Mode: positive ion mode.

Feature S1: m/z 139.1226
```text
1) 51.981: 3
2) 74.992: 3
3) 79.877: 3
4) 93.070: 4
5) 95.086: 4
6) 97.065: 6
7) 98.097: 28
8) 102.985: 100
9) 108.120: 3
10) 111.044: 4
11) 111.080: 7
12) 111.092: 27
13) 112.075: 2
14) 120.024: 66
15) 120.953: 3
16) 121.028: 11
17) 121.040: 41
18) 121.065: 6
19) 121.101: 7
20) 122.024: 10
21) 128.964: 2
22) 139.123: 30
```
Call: Ion formula probably C8H15N2+. Much of the strong signal is not assigned to this ion. Eluted at 539 s.

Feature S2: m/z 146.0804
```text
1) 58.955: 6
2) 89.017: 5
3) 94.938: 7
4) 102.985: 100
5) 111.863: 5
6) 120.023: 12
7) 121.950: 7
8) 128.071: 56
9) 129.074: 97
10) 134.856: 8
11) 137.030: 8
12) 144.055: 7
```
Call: The ion is C6H12NO3+. A better scan would help confirm this. Much of the strong signal is not assigned to this ion. Eluted at 532 s.

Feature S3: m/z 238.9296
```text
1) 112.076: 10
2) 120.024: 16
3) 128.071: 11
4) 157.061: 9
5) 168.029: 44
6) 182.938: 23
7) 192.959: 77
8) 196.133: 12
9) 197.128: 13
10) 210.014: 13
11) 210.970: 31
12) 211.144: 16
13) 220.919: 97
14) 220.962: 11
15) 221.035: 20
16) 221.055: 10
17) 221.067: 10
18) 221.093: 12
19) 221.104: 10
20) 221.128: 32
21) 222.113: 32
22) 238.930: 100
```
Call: Reads as inorganic or metal-containing ion. A better scan would help confirm this. Eluted at 452 s.

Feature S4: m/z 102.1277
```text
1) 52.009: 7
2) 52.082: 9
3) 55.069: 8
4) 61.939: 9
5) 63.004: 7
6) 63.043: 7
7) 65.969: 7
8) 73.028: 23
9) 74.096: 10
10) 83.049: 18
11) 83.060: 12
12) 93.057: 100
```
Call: Ion formula probably C6H16N+. Much of the strong signal is not assigned to this ion. Eluted at 457 s.

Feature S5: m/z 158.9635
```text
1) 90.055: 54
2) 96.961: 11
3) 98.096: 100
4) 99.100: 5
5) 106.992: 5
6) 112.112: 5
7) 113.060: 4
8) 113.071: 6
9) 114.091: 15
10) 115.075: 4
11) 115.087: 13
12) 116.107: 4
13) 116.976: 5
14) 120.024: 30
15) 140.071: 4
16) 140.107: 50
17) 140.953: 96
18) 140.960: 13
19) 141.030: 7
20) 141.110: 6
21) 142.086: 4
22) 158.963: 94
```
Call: Reads as inorganic or metal-containing ion. A better scan would help confirm this. Eluted at 463 s.

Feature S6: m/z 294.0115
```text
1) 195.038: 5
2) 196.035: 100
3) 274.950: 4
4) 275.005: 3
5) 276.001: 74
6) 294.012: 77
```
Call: Neutral losses: H2O to 276.001, H3PO4 to 196.035. Tentative formulas, best first: C7H9N3O8P+, score 0.28. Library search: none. Eluted at 434 s.

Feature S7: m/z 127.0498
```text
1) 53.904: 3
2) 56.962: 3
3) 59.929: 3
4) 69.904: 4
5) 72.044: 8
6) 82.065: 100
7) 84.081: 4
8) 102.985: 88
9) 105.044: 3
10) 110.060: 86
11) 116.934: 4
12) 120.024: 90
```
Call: Ion formula probably C5H7N2O2+. Much of the strong signal is not assigned to this ion. Eluted at 559 s.

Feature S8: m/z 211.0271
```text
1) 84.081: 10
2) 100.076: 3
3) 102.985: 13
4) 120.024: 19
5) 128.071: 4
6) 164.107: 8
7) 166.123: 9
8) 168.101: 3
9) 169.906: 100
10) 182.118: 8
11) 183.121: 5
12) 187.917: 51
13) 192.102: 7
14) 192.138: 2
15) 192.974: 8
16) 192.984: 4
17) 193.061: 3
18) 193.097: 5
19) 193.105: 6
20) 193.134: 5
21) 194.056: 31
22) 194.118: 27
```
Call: Reads as inorganic or metal-containing ion. Eluted at 473 s.

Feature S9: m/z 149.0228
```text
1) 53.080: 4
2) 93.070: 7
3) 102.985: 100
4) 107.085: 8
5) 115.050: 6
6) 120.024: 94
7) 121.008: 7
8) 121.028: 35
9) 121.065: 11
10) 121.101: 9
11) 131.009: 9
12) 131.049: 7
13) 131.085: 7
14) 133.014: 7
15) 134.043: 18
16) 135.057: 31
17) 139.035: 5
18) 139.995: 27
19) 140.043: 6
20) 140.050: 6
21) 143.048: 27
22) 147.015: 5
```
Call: Ion formula probably C8H5O3+. This spectrum alone may not be enough to confirm it. Much of the strong signal is not assigned to this ion. Eluted at 550 s.

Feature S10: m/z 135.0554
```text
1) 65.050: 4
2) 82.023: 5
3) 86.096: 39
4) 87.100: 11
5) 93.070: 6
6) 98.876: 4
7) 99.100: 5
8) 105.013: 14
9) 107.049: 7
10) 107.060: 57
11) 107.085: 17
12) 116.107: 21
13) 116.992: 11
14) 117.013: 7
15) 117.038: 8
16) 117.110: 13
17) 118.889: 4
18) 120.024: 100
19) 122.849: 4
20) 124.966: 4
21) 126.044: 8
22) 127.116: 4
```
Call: Ion formula probably C7H7N2O+. Much of the strong signal is not assigned to this ion. Eluted at 459 s.

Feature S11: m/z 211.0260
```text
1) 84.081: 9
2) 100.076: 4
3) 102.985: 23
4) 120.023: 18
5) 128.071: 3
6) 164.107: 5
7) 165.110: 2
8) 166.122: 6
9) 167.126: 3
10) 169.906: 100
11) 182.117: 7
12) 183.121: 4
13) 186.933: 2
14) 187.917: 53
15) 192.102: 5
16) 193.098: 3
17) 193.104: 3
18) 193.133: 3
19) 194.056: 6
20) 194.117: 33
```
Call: Reads as inorganic or metal-containing ion. Eluted at 534 s.

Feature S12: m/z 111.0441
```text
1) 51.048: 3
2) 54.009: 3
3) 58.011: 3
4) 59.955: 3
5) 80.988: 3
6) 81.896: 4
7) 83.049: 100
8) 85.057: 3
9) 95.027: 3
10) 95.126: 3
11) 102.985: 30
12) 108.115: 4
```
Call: The ion is C6H7O2+. A better scan would help confirm this. Eluted at 469 s.
Annotated peaks: 83.049 C5H7O+
Chance of each structure for C6H6O2 [M+H]+: 5-Methylfurfural, Cc1ccc(C=O)o1 (0.12); Resorcinol, Oc1cccc(O)c1 (0.05); Catechol, Oc1ccccc1O (0.04); 5-methylfuran-3-carbaldehyde, Cc1cc(C=O)co1 (0.03); something else (0.76)

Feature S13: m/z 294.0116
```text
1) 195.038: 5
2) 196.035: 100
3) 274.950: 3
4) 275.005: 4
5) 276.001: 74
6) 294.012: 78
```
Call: Neutral losses: H2O to 276.001, H3PO4 to 196.035. Tentative formulas, best first: C7H9N3O8P+, score 0.33. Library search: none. Eluted at 402 s.

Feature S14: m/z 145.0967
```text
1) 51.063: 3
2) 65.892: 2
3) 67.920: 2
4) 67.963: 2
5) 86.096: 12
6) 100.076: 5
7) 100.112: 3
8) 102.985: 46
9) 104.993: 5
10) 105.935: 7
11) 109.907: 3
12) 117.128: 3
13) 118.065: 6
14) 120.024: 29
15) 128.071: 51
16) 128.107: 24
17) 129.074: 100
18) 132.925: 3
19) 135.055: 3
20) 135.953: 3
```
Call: Likely formula C6H12N2O2 ([M+H]+, ion C6H13N2O2+). Much of the strong signal is not assigned to this ion. Eluted at 546 s.

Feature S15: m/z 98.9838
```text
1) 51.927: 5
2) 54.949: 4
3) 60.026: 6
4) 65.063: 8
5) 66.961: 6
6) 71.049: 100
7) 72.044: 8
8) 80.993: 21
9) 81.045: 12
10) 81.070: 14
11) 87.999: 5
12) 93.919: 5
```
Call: No confident formula. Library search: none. Eluted at 521 s.

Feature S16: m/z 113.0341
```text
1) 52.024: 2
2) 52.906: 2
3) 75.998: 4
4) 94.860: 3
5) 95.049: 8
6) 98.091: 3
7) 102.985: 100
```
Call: Likely formula C4H4N2O2 ([M+H]+, ion C4H5N2O2+). Much of the strong signal is not assigned to this ion. Eluted at 490 s.

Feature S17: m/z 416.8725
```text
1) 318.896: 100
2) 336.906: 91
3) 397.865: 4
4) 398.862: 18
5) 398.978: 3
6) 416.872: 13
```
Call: Reads as inorganic or metal-containing ion. Eluted at 435 s.

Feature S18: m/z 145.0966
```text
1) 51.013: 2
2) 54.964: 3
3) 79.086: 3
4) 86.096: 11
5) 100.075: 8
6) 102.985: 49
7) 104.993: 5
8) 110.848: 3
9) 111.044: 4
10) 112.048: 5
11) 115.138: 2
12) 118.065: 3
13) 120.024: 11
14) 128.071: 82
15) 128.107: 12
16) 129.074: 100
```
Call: Likely formula C6H12N2O2 ([M+H]+, ion C6H13N2O2+). Much of the strong signal is not assigned to this ion. Eluted at 483 s.

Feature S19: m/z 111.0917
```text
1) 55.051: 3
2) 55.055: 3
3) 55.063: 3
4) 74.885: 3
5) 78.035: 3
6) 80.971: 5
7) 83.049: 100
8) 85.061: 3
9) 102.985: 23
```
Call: Ion formula probably C6H11N2+. Much of the strong signal is not assigned to this ion. Eluted at 469 s.

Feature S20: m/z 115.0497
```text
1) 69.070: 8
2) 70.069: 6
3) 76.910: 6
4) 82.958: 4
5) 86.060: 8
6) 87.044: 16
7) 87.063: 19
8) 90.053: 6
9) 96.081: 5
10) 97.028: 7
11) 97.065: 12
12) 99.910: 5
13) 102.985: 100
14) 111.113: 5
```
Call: Ion formula probably C4H7N2O2+. A better scan would help confirm this. Much of the strong signal is not assigned to this ion. Eluted at 514 s.

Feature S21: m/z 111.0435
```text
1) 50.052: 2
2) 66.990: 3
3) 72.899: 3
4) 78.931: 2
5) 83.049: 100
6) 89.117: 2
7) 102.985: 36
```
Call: Ion formula probably C6H7O2+. Eluted at 499 s.
Annotated peaks: 83.049 C5H7O+

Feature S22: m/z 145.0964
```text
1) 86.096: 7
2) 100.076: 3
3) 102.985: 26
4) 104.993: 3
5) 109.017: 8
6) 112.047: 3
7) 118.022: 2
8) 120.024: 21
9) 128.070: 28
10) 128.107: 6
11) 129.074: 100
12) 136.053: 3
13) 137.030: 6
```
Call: Likely formula C6H12N2O2 ([M+H]+, ion C6H13N2O2+). Much of the strong signal is not assigned to this ion. Eluted at 512 s.

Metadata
Source given for the study: environmental samples
MS platform: LTQ Orbitrap Velos Pro
Preparation in this study: Filtered stream water, nano-HPLC on in-house C18 column (ACN/water/formic acid gradient), LTQ Orbitrap Velos Pro, positive ESI, data-dependent top 5 CID MS2.
Sample: time: day 0; health: hydraulic fracturing unimpacted; microcosm type: abiotic; material: stream water; setting: East Elk stream; treatment: DBNPA biocide
Study: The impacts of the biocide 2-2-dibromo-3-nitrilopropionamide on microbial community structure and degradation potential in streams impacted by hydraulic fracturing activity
